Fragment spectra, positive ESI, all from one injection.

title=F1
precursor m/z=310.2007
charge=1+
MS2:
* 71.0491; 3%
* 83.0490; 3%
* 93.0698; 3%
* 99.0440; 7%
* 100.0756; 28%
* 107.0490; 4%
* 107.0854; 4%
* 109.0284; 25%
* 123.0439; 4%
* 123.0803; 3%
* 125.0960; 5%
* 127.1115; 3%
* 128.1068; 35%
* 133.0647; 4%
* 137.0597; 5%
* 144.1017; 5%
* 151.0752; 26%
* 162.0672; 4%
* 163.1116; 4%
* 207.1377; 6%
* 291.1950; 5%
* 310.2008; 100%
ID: [M+H]+ of C17H27NO4; a weak lead is 4-[3-(4-butoxyphenoxy)propyl]-4-oxidomorpholin-4-ium, CCCCOc1ccc(OCCC[N+]2([O-])CCOCC2)cc1 or something close to it. RT 4.4 min.
Possible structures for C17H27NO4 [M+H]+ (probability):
4-[3-(4-butoxyphenoxy)propyl]-4-oxidomorpholin-4-ium, CCCCOc1ccc(OCCC[N+]2([O-])CCOCC2)cc1 0.35
not listed 0.65
Assigned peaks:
71.0491 C4H7O+
83.0490 C5H7O+
93.0698 C7H9+
99.0440 C5H7O2+
100.0756 C5H10NO+
107.0490 C7H7O+
107.0854 C8H11+
109.0284 C6H5O2+
123.0439 C7H7O2+
123.0803 C8H11O+
125.0960 C8H13O+
127.1115 C8H15O+
128.1068 C7H14NO+
133.0647 C9H9O+
137.0597 C8H9O2+
144.1017 C7H14NO2+
151.0752 C9H11O2+
162.0672 C10H10O2+•
163.1116 C11H15O+
207.1377 C13H19O2+
310.2008 C17H28NO4+ (precursor)

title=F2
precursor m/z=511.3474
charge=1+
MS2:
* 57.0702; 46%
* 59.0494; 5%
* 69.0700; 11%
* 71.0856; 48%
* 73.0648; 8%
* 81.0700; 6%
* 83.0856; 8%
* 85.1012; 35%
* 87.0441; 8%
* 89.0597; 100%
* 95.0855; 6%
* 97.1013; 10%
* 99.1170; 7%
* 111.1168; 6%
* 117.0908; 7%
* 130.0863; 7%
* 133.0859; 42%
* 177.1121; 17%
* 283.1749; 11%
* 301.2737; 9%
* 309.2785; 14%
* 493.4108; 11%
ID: Formula candidates: C25H51O10+ 0.72. The first would be C25H50O10 as [M+H]+. Assuming C25H51O10+: main product ions: 301.2737 C18H37O3+, 283.1749 C12H27O7+, 177.1121 C8H17O4+, 133.0859 C6H13O3+, 117.0908 C6H13O2+, 111.1168 C8H15+, 99.1170 C7H15+, 97.1013 C7H13+, 95.0855 C7H11+, 89.0597 C4H9O2+, 87.0441 C4H7O2+, 85.1012 C6H13+, 83.0856 C6H11+, 81.0700 C6H9+, 73.0648 C4H9O+, 71.0856 C5H11+, 69.0700 C5H9+, 59.0494 C3H7O+, 57.0702 C4H9+. RT 8.3 min.

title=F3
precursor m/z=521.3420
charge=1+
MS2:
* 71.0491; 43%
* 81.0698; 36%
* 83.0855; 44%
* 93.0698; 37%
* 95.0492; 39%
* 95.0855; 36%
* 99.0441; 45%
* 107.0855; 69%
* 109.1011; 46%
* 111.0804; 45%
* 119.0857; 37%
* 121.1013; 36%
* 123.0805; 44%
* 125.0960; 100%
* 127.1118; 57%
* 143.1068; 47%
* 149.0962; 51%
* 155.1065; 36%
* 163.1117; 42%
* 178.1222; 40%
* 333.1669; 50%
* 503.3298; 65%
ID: Small ions: 163.1117 C11H15O+, 155.1065 C9H15O2+, 149.0962 C10H13O+, 143.1068 C8H15O2+, 127.1118 C8H15O+, 125.0960 C8H13O+, 123.0805 C8H11O+, 121.1013 C9H13+, 119.0857 C9H11+, 111.0804 C7H11O+, 109.1011 C8H13+, 107.0855 C8H11+, 99.0441 C5H7O2+, 95.0855 C7H11+, 95.0492 C6H7O+, 93.0698 C7H9+, 83.0855 C6H11+, 81.0698 C6H9+, 71.0491 C4H7O+. RT 5.1 min.

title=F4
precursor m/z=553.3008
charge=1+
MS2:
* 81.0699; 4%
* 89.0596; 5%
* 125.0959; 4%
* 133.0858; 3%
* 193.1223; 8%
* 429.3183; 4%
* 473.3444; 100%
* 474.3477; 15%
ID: C24H50NaO10S+; most likely C24H50O10S as [M+Na]+. No structure assigned. This ion alone may not settle the call. RT 6.8 min.
Assigned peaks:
89.0596 C4H9O2+
125.0959 C8H13O+
193.1223 C12H17O2+
429.3183 C22H46NaO6+
473.3444 C24H50NaO7+

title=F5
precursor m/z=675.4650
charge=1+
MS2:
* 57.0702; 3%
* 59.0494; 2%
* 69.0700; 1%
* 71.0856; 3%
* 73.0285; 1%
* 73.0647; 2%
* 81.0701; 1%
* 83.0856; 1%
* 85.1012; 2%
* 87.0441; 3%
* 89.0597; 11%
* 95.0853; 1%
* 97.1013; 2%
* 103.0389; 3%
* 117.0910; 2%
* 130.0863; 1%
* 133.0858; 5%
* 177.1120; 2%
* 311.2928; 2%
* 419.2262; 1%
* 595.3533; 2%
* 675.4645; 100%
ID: Best ion formula, uncertain: C34H68NaO11+. This ion alone may not settle the call. RT 8.3 min.
Assigned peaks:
57.0702 C4H9+
59.0494 C3H7O+
69.0700 C5H9+
71.0856 C5H11+
73.0285 C3H5O2+
73.0647 C4H9O+
81.0701 C6H9+
83.0856 C6H11+
85.1012 C6H13+
87.0441 C4H7O2+
89.0597 C4H9O2+
95.0853 C7H11+
97.1013 C7H13+
103.0389 C4H7O3+
117.0910 C6H13O2+
133.0858 C6H13O3+
177.1120 C8H17O4+
419.2262 C18H36NaO9+
675.4645 C34H68NaO11+ (precursor)

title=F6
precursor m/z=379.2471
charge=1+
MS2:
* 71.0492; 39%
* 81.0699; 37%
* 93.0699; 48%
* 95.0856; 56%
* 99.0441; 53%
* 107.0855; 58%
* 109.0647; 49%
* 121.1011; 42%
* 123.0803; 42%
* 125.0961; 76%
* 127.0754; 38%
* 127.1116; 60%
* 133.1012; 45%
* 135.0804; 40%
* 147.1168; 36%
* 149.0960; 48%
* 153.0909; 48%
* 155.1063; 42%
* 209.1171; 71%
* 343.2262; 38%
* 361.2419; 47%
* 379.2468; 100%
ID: C22H35O5+; most likely C22H34O5 as [M+H]+. No structure assigned. RT 4.7 min.
Assigned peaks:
71.0492 C4H7O+
81.0699 C6H9+
93.0699 C7H9+
95.0856 C7H11+
99.0441 C5H7O2+
107.0855 C8H11+
109.0647 C7H9O+
121.1011 C9H13+
123.0803 C8H11O+
125.0961 C8H13O+
127.0754 C7H11O2+
127.1116 C8H15O+
133.1012 C10H13+
135.0804 C9H11O+
147.1168 C11H15+
149.0960 C10H13O+
153.0909 C9H13O2+
155.1063 C9H15O2+
209.1171 C12H17O3+
343.2262 C22H31O3+
379.2468 C22H35O5+ (precursor)

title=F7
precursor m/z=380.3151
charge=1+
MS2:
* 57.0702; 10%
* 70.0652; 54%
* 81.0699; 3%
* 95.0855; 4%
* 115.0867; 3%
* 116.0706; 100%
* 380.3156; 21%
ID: A weak lead: FA 18:2 amide of valine, C23H41NO3, [M+H]+. RT 8.2 min.
Assigned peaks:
57.0702 C4H9+
70.0652 C4H8N+
95.0855 C7H11+
116.0706 C5H10NO2+
380.3156 C23H42NO3+ (precursor)

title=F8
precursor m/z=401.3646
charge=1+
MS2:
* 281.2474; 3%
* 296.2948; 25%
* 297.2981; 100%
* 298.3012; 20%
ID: Best ion formula, uncertain: C23H47N2O3+. The selected precursor is its M+2 isotope peak. RT 6.4 min.

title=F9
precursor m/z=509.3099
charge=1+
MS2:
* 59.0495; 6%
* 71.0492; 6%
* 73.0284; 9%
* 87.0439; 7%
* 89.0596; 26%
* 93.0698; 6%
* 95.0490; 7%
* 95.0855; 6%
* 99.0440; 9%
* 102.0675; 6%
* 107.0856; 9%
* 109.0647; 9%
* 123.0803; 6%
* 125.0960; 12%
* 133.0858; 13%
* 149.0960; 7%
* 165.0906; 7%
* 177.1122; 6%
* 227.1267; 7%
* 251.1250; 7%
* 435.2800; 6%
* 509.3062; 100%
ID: Small ions: 149.0960 C10H13O+, 133.0858 C6H13O3+, 125.0960 C8H13O+, 123.0803 C8H11O+, 109.0647 C7H9O+, 107.0856 C8H11+, 99.0440 C5H7O2+, 95.0855 C7H11+, 95.0490 C6H7O+, 93.0698 C7H9+, 89.0596 C4H9O2+, 87.0439 C4H7O2+, 73.0284 C3H5O2+, 71.0492 C4H7O+, 59.0495 C3H7O+. Possible markers: 133.0858 (polyethylene glycol unit), 89.0596 (polyethylene glycol unit). RT 4.4 min.

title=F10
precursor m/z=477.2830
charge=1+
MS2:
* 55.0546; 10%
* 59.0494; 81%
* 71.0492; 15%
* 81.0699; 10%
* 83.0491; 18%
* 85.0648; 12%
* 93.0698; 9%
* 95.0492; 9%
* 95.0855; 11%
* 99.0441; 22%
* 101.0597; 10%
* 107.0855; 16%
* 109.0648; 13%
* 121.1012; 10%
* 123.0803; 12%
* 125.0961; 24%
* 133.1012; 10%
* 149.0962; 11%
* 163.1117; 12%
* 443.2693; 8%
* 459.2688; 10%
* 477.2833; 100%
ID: Formula candidates: C27H41O7+ 0.66. The first would be C27H40O7 as [M+H]+. Assuming C27H41O7+: assigned ions: 163.1117 C11H15O+, 149.0962 C10H13O+, 133.1012 C10H13+, 125.0961 C8H13O+, 123.0803 C8H11O+, 121.1012 C9H13+, 109.0648 C7H9O+, 107.0855 C8H11+, 101.0597 C5H9O2+, 99.0441 C5H7O2+, 95.0855 C7H11+, 95.0492 C6H7O+, 93.0698 C7H9+, 85.0648 C5H9O+, 83.0491 C5H7O+, 81.0699 C6H9+, 71.0492 C4H7O+, 59.0494 C3H7O+, 55.0546 C4H7+. RT 4.7 min.

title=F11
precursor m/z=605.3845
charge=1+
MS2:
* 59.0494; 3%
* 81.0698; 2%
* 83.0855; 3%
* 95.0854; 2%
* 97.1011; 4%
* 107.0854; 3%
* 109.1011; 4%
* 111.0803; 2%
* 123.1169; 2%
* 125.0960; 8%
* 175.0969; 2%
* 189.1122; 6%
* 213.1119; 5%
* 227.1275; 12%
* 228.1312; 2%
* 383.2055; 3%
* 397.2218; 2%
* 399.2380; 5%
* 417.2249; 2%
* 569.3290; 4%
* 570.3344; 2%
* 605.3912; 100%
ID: Small ions: 125.0960 C8H13O+, 123.1169 C9H15+, 111.0803 C7H11O+, 109.1011 C8H13+, 107.0854 C8H11+, 97.1011 C7H13+, 95.0854 C7H11+, 83.0855 C6H11+, 81.0698 C6H9+, 59.0494 C3H7O+. RT 6.0 min.

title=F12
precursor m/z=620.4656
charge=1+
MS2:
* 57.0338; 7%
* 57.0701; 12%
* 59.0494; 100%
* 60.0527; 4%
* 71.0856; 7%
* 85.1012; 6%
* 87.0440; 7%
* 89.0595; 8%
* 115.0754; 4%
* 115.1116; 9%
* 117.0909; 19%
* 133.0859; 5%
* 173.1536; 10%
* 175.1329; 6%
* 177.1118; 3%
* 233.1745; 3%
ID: Small ions: 173.1536 C10H21O2+, 133.0859 C6H13O3+, 117.0909 C6H13O2+, 115.1116 C7H15O+, 89.0595 C4H9O2+, 87.0440 C4H7O2+, 85.1012 C6H13+, 71.0856 C5H11+, 59.0494 C3H7O+, 57.0701 C4H9+, 57.0338 C3H5O+. Formula candidates: C33H67NO7P+ 0.36; C40H62NO4+ 0.14. RT 9.9 min.

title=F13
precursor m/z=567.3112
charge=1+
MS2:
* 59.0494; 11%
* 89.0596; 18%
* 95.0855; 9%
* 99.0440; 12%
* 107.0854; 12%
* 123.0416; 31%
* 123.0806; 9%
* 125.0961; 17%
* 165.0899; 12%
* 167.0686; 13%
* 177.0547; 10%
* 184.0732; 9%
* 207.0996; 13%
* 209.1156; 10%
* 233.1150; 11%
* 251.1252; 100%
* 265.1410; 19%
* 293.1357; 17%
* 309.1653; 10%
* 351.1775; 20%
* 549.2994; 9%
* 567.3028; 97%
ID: Small ions: 125.0961 C8H13O+, 123.0806 C8H11O+, 107.0854 C8H11+, 99.0440 C5H7O2+, 95.0855 C7H11+, 89.0596 C4H9O2+, 59.0494 C3H7O+. Possible markers: 89.0596 (polyethylene glycol unit). RT 5.0 min.

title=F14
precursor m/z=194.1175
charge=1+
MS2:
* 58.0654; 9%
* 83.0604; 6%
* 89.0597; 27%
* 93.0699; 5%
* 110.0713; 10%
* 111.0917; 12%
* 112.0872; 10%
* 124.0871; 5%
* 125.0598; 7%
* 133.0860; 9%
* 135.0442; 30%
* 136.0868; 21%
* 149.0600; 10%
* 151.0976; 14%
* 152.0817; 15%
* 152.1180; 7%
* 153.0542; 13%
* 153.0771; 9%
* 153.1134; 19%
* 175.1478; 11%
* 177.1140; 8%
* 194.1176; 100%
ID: C11H16NO2+; most likely C11H15NO2 as [M+H]+. No structure assigned. RT 9.8 min.

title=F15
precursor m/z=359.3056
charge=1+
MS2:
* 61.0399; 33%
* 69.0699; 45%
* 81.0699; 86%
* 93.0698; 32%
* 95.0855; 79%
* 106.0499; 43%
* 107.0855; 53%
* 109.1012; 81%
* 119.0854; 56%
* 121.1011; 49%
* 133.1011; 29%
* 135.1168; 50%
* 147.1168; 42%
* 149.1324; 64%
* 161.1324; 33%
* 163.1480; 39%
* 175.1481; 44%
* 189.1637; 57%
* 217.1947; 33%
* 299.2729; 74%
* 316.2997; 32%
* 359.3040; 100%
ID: Precursor loses HNCO to 316.2997. Formula candidates: C23H39N2O+ 0.65. The first would be C23H38N2O as [M+H]+. Assuming C23H39N2O+: fragments: 316.2997 C22H38N+, 299.2729 C22H35+, 217.1947 C16H25+, 189.1637 C14H21+, 175.1481 C13H19+, 163.1480 C12H19+, 161.1324 C12H17+, 149.1324 C11H17+, 147.1168 C11H15+, 135.1168 C10H15+, 133.1011 C10H13+, 121.1011 C9H13+, 119.0854 C9H11+, 109.1012 C8H13+, 107.0855 C8H11+, 95.0855 C7H11+, 93.0698 C7H9+, 81.0699 C6H9+, 69.0699 C5H9+. RT 7.5 min.

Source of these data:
Source given for the study: built environment
Mass spectrometer: Q Exactive
Study design: Surfaces in office, research and teaching buildings were swabbed to profile the chemical makeup of the built environment. The design compares building types and surface materials, with blanks, pooled QC and standards as controls.
Run details: extract: 50% ethanol; method: C18 positive ESI Q Exactive Plus; surface location: stair_handrail; setting: office building; material: metal surface swab
Data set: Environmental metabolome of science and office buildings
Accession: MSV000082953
